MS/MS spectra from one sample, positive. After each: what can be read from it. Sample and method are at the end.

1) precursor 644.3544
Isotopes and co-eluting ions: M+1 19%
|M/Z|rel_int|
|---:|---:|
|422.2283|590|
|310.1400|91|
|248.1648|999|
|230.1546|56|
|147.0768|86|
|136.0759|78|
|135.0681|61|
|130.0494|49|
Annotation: Fragments with one fitting formula: 147.0768 C5H11N2O3+, 136.0759 C8H10NO+. Ranked ion formulas (unconfirmed): C34H50N3O9+, score 0.30. Eluted at 665 s. Collision energy 32.

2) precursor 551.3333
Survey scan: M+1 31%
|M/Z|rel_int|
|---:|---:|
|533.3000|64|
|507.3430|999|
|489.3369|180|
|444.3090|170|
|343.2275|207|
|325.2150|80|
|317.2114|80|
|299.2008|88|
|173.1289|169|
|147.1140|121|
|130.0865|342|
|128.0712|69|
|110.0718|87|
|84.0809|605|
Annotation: Tentative composition C29H47N2O8+. Another ion of the same compound would help confirm this. Estimated probability 0.84. Eluted at 666 s. Collision energy 32.
Peaks:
  m/z 84.0809 C5H10N+
  m/z 128.0712 C6H10NO2+
  m/z 130.0865 C6H12NO2+
  m/z 173.1289 C8H17N2O2+
  m/z 299.2008 C20H27O2+
  m/z 317.2114 C20H29O3+
  m/z 343.2275 C22H31O3+
  m/z 507.3430 C28H47N2O6+ (CO2 lost)

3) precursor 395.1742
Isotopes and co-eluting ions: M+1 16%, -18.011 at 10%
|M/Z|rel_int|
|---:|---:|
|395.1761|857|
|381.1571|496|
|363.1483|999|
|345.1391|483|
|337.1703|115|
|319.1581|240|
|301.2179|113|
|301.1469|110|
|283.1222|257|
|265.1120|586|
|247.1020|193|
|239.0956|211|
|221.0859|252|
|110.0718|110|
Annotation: Probably not a sample metabolite as such: calcium adduct ion, CaC16H34NO5Cl+. Estimated probability 0.50. Eluted at 671 s. Collision energy 32.

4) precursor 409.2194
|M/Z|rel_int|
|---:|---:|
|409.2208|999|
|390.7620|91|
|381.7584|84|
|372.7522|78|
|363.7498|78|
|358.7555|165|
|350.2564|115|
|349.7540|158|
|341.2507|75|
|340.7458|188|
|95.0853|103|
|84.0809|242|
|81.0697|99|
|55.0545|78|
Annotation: Fragments with one fitting formula: 95.0853 C7H11+, 84.0809 C5H10N+, 81.0697 C6H9+, 55.0545 C4H7+. The spectrum may be mixed. Eluted at 668 s. Collision energy 32.

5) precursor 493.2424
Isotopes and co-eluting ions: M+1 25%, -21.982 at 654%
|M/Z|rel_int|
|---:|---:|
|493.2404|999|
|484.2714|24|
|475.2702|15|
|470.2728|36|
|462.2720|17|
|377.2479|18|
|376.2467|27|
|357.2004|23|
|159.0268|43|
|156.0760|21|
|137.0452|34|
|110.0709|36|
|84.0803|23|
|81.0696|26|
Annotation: Tentative composition C25H34N4NaO5+. Another ion of the same compound would help confirm this. Estimated probability 0.73. Eluted at 674 s. Collision energy 32.
Peaks:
  m/z 81.0696 C6H9+
  m/z 84.0803 C5H10N+
  m/z 110.0709 C5H8N3+
  m/z 159.0268 C4H8NaO5+
  m/z 376.2467 C20H32N4O3+•
  m/z 377.2479 C24H31N3O+•
  m/z 493.2404 C25H34N4NaO5+ precursor

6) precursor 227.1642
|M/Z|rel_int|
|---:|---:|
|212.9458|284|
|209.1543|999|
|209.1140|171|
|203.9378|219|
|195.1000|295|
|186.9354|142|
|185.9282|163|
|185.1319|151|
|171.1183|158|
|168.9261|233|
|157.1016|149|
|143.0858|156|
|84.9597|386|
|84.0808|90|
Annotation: C13H23O3+; most likely C13H22O3 as [M+H]+. No structure assigned. The spectrum may be mixed. Eluted at 677 s. Collision energy 32.

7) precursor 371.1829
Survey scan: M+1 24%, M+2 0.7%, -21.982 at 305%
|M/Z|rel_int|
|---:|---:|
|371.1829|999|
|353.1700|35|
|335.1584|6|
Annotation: Tentative composition C20H28NaO5+. A better scan would help confirm this. Eluted at 676 s. Collision energy 32.

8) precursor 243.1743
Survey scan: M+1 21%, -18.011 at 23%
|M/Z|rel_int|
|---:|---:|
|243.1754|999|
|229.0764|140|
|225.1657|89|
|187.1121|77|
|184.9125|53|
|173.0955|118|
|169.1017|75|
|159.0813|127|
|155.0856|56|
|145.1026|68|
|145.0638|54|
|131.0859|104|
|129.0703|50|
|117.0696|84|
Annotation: The ion is C17H23O+. Estimated probability 1.00. Eluted at 671 s. Collision energy 32.
Peaks:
  m/z 117.0696 C9H9+
  m/z 129.0703 C10H9+
  m/z 131.0859 C10H11+
  m/z 155.0856 C12H11+ (C5H12O lost)
  m/z 159.0813 C11H11O+ (C6H12 lost)
  m/z 169.1017 C13H13+ (C4H10O lost)
  m/z 173.0955 C12H13O+ (C5H10 lost)
  m/z 187.1121 C13H15O+ (C4H8 lost)
  m/z 243.1754 C17H23O+ precursor

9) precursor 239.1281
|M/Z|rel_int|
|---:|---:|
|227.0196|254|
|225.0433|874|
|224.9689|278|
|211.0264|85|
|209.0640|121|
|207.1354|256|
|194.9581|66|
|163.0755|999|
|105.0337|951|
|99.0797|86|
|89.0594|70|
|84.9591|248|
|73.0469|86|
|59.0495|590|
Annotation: Tentative composition C13H19O4+. This spectrum alone may not be enough to confirm it. Estimated probability 0.81. The spectrum may be mixed. Eluted at 668 s. Collision energy 32.
Peaks:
  m/z 59.0495 C3H7O+
  m/z 89.0594 C4H9O2+
  m/z 99.0797 C6H11O+
  m/z 105.0337 C7H5O+
  m/z 163.0755 C10H11O2+ (C3H8O2 lost)

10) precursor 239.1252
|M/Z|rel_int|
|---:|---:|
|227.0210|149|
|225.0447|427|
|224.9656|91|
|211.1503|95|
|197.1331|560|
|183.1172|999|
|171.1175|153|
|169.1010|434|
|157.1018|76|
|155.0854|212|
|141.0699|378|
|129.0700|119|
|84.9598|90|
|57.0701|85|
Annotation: Likely siloxane background ion. A better scan would help confirm this. Estimated probability 0.93. The spectrum may be mixed. Eluted at 679 s. Collision energy 32.

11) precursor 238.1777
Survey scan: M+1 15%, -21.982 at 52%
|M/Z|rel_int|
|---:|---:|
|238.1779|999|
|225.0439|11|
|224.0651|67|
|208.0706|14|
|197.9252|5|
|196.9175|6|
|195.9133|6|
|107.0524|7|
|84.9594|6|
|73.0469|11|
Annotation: The ion is C12H25NNaO2+. Another ion of the same compound would help confirm this. Eluted at 666 s. Collision energy 32.

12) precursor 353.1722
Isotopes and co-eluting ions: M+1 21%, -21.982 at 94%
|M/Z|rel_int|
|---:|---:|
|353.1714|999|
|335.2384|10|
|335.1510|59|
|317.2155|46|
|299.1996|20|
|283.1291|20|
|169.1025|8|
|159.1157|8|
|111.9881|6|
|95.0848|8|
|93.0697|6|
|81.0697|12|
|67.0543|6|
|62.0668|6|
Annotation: The ion is C20H26NaO4+. Another ion of the same compound would help confirm this. Eluted at 675 s. Collision energy 32.

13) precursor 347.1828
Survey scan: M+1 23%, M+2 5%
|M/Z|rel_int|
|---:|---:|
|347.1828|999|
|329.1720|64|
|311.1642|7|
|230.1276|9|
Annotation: Tentative composition C18H28NaO5+. Estimated probability 0.67. Eluted at 669 s. Collision energy 32.
Possible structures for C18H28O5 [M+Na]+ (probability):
  CCC=CCC1C(O)CC(=O)C1C=CC(O)CCCCC(=O)O 15%
  CCC1C(=O)CC(O)C1C=CC(O)CC=CCCCCC(=O)O 9%
  CCC(O)C=CC1C(O)CC(=O)C1CC=CCCCCC(=O)O 6%
  CCCCCC(O)C=CC1=C(CCCCC(=O)O)C(=O)CC1O (in silico) 3%
  other 67%
Peaks:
  m/z 230.1276 C13H19NaO2+•
  m/z 329.1720 C18H26NaO4+ (H2O lost)
  m/z 347.1828 C18H28NaO5+ precursor

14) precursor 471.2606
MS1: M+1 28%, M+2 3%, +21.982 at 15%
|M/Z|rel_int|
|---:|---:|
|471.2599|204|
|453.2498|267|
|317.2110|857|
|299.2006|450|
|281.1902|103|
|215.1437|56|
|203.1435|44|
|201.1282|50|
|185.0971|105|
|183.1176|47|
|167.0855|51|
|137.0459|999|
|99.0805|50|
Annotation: Tentative composition C25H35N4O5+. Another ion of the same compound would help confirm this. Estimated probability 0.71. Eluted at 673 s. Collision energy 32.
Peaks:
  m/z 99.0805 C6H11O+
  m/z 137.0459 C5H5N4O+
  m/z 167.0855 C13H11+
  m/z 183.1176 C14H15+
  m/z 185.0971 C13H13O+
  m/z 201.1282 C14H17O+
  m/z 203.1435 C14H19O+
  m/z 215.1437 C15H19O+
  m/z 281.1902 C20H25O+
  m/z 299.2006 C20H27O2+
  m/z 317.2110 C20H29O3+
  m/z 453.2498 C25H33N4O4+ (H2O lost)
  m/z 471.2599 C25H35N4O5+ precursor

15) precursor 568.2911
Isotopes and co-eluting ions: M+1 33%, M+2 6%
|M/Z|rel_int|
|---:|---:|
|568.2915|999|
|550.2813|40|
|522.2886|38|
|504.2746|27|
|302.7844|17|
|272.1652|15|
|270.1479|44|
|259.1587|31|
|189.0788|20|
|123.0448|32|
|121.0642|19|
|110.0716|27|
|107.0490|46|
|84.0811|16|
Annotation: Tentative composition C32H42NO8+. Estimated probability 0.57. Eluted at 669 s. Collision energy 32.
Peaks:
  m/z 84.0811 C5H10N+
  m/z 107.0490 C7H7O+
  m/z 121.0642 C8H9O+
  m/z 123.0448 C7H7O2+
  m/z 189.0788 C11H11NO2+•
  m/z 272.1652 C17H22NO2+
  m/z 504.2746 C31H38NO5+ (CH2O2 + H2O lost)
  m/z 550.2813 C32H40NO7+ (H2O lost)
  m/z 568.2915 C32H42NO8+ precursor

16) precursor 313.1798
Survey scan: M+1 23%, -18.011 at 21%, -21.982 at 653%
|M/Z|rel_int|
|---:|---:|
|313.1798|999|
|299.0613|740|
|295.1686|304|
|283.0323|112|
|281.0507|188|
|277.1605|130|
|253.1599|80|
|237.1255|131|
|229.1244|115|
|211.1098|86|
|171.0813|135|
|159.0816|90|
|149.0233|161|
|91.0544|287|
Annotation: Mass differences fit H2O to 295.1686, C2H4O2 to 253.1599. Fragments with one fitting formula: 91.0544 C7H7+. Eluted at 669 s. Collision energy 32.

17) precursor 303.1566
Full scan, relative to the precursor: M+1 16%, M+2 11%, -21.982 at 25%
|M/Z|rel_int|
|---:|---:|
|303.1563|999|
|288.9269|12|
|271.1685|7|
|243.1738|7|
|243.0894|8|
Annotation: Tentative composition C16H24NaO4+. Eluted at 671 s. Collision energy 32.

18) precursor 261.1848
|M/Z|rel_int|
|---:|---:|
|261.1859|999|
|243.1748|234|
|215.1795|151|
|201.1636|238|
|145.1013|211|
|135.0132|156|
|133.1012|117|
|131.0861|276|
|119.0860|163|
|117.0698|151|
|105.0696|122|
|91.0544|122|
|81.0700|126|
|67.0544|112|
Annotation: Mass differences fit H2O to 243.1748, CH2O2 to 215.1795, C2H4O2 to 201.1636. Ranked ion formulas (unconfirmed): C17H25O2+, score 0.95. Assuming C17H25O2+: fragment formulas: 243.1748 C17H23O+, 215.1795 C16H23+, 201.1636 C15H21+, 145.1013 C11H13+, 133.1012 C10H13+, 131.0861 C10H11+, 119.0860 C9H11+, 117.0698 C9H9+, 105.0696 C8H9+, 91.0544 C7H7+, 81.0700 C6H9+, 67.0544 C5H7+. The spectrum may be mixed. Eluted at 671 s. Collision energy 32.

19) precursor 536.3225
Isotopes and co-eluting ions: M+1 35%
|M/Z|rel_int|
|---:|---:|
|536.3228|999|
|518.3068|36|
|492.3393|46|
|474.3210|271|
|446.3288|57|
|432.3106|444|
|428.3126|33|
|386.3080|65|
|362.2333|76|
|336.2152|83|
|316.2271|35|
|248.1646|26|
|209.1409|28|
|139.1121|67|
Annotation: Fragments with one fitting formula: 139.1121 C9H15O+. Eluted at 674 s. Collision energy 32.

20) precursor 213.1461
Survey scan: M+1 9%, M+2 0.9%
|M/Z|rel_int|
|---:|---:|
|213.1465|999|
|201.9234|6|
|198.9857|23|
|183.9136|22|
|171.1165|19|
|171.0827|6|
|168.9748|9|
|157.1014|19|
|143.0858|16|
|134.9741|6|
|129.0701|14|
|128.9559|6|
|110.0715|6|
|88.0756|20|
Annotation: Fragments with one fitting formula: 110.0715 C5H8N3+. Eluted at 677 s. Collision energy 32.

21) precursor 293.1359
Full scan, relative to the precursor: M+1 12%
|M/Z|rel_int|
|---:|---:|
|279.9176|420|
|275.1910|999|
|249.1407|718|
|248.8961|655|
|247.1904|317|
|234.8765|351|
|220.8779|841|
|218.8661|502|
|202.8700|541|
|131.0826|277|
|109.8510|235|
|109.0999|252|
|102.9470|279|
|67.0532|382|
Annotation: Likely inorganic or metal-containing ion. A better scan would help confirm this. Estimated probability 0.78. Eluted at 675 s. Collision energy 32.

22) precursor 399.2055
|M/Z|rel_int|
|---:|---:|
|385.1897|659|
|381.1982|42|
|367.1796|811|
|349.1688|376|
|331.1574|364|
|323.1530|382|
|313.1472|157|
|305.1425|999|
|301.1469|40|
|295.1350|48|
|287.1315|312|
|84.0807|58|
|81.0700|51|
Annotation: Mass differences fit CH4O to 367.1796. Fragments with one fitting formula: 84.0807 C5H10N+, 81.0700 C6H9+. Ranked ion formulas (unconfirmed): C18H31N4O4S+, score 0.24. The spectrum may be mixed. Eluted at 678 s. Collision energy 32.

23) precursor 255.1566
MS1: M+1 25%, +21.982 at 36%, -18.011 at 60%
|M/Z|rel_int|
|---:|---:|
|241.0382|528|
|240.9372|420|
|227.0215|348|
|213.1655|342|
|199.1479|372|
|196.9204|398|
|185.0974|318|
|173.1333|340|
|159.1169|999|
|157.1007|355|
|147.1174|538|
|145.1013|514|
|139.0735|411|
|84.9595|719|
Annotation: No confident match or formula. Eluted at 667 s. Collision energy 32.

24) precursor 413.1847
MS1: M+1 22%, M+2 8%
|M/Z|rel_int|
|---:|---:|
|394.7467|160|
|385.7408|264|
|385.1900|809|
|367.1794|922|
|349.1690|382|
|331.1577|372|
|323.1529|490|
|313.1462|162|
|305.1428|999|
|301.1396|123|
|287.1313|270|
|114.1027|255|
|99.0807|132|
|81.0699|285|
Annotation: Mass differences fit CO to 385.1900, CH2O2 to 367.1794, CH2O2 + H2O to 349.1690. Fragments with one fitting formula: 114.1027 C5H12N3+, 99.0807 C6H11O+, 81.0699 C6H9+. Ranked ion formulas (unconfirmed): C17H33O9S+, score 0.13; C18H29N4O5S+, score 0.11. Eluted at 678 s. Collision energy 32.

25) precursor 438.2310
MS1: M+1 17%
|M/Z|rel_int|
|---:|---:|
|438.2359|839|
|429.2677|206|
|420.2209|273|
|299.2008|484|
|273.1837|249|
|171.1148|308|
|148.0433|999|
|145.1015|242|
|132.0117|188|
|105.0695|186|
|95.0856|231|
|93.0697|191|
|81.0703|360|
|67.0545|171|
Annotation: Mass differences fit H2O to 420.2209. Ranked ion formulas (unconfirmed): C23H36NO5S+, score 0.83. Assuming C23H36NO5S+: fragments: 420.2209 C23H34NO4S+, 299.2008 C20H27O2+, 148.0433 C5H10NO2S+, 145.1015 C11H13+, 132.0117 C4H6NO2S+, 105.0695 C8H9+, 95.0856 C7H11+, 93.0697 C7H9+, 81.0703 C6H9+, 67.0545 C5H7+. Eluted at 675 s. Collision energy 32.

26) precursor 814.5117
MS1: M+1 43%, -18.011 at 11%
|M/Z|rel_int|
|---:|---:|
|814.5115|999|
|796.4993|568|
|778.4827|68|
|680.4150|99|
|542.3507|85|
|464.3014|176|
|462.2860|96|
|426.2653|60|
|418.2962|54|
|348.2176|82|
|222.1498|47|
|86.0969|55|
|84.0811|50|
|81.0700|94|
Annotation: Fragments with one fitting formula: 86.0969 C5H12N+, 84.0811 C5H10N+, 81.0700 C6H9+. Eluted at 666 s. Collision energy 32.

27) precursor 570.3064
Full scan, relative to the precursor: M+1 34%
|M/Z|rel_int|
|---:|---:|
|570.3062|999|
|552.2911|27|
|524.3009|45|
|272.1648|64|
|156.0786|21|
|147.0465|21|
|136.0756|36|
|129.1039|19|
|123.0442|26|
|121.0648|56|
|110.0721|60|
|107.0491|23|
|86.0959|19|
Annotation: Tentative composition C32H44NO8+. Estimated probability 0.59. Eluted at 665 s. Collision energy 32.
Peaks:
  m/z 86.0959 C5H12N+
  m/z 107.0491 C7H7O+
  m/z 121.0648 C8H9O+
  m/z 123.0442 C7H7O2+
  m/z 136.0756 C8H10NO+
  m/z 272.1648 C17H22NO2+
  m/z 524.3009 C31H42NO6+ (CH2O2 lost)
  m/z 570.3062 C32H44NO8+ precursor

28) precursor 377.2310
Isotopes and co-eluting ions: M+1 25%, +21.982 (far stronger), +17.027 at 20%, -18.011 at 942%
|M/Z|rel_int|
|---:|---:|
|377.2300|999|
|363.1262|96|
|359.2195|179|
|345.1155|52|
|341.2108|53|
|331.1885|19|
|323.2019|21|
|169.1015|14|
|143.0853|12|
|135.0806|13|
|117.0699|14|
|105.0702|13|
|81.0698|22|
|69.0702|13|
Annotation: C20H34NaO5+; most likely C20H34O5 as [M+Na]+. No structure assigned. Eluted at 676 s. Collision energy 32.

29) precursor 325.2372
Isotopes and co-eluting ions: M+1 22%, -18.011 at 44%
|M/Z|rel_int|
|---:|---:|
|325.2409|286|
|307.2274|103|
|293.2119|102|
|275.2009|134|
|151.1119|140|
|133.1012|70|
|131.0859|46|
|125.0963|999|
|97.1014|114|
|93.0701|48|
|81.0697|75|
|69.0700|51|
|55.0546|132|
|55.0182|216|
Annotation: A weak lead: FA 18:3;O2 methyl ester, C19H32O4, [M+H]+. Estimated probability 0.56. Eluted at 678 s. Collision energy 32.
Peaks:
  m/z 55.0182 C3H3O+
  m/z 55.0546 C4H7+
  m/z 69.0700 C5H9+
  m/z 81.0697 C6H9+
  m/z 93.0701 C7H9+
  m/z 97.1014 C7H13+
  m/z 125.0963 C8H13O+
  m/z 131.0859 C10H11+
  m/z 133.1012 C10H13+
  m/z 151.1119 C10H15O+
  m/z 275.2009 C18H27O2+ (CH6O2 lost)
  m/z 293.2119 C18H29O3+ (CH4O lost)
  m/z 307.2274 C19H31O3+ (H2O lost)
  m/z 325.2409 C19H33O4+ precursor

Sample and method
Source: Homo sapiens
Acquired on: Thermo Q Exactive HF-X Orbitrap
Clinical group: low semen quality
Birth outcome: Not-live birth
Material: seminal plasma
Sample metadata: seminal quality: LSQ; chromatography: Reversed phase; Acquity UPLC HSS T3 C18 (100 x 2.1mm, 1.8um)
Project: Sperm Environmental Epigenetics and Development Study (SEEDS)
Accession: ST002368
